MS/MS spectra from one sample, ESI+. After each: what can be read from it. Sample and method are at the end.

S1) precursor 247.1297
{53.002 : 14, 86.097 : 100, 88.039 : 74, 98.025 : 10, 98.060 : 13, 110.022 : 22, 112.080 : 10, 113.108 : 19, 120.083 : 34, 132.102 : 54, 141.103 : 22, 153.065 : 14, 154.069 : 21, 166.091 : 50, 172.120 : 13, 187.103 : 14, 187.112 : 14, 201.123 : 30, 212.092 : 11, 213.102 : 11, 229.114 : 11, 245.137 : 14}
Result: [M+H]+ of C10H18N2O5; a weak lead is aspartylleucine, CC(C)CC(NC(=O)C(N)CC(=O)O)C(=O)O or something close to it. Likely class: Carboxylic acids and derivatives. Elutes at 60 s.
Annotated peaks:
212.092: C10H14NO4+
201.123: C9H17N2O3+
153.065: C7H9N2O2+
132.102: C6H14NO2+
98.060: C5H8NO+
98.025: C4H4NO2+
88.039: C3H6NO2+
86.097: C5H12N+
53.002: C3HO+
Candidates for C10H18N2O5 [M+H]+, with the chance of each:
aspartylleucine, CC(C)CC(NC(=O)C(N)CC(=O)O)C(=O)O 31%
Asp-Ile, CCC(C)C(NC(=O)C(N)CC(=O)O)C(=O)O 4%
something else 65%

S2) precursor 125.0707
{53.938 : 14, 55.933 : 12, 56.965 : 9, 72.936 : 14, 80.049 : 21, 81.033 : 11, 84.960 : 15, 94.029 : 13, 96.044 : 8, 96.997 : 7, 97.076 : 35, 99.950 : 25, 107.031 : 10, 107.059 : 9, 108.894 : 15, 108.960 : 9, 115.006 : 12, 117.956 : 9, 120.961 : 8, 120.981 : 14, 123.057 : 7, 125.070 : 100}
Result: C6H9N2O+; most likely C6H8N2O as [M+H]+. No structure assigned. Elutes at 68 s.

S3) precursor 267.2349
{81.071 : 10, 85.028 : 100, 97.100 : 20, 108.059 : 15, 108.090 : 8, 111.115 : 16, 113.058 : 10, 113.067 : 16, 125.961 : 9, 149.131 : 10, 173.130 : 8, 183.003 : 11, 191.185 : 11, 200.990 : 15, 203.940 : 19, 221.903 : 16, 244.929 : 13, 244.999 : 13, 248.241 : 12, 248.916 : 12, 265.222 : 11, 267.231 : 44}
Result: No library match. Formula: undetermined. Elutes at 26 s.

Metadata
Source: Dictyotales
Mass spectrometer: UHPLC-ESI-MS qTof
Study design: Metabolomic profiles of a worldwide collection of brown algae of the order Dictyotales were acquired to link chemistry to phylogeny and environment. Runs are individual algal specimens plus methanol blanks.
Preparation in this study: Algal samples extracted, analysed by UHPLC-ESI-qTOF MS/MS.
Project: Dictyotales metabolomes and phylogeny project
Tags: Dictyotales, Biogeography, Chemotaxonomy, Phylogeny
